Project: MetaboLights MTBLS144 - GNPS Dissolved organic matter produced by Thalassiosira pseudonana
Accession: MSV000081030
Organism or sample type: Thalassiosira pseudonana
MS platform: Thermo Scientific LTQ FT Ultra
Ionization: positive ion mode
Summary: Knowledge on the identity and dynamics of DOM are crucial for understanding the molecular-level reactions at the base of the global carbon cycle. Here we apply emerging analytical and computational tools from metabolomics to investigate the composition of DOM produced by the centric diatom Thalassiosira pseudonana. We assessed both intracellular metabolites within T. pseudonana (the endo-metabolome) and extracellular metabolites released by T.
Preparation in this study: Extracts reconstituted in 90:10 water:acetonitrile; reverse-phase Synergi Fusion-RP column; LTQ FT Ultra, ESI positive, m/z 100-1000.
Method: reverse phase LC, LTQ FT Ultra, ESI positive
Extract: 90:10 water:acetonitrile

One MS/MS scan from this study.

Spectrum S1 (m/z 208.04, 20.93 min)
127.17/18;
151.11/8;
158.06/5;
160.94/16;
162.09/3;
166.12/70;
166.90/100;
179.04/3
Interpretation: Likely inorganic or metal-containing ion. This scan alone may not settle the call.
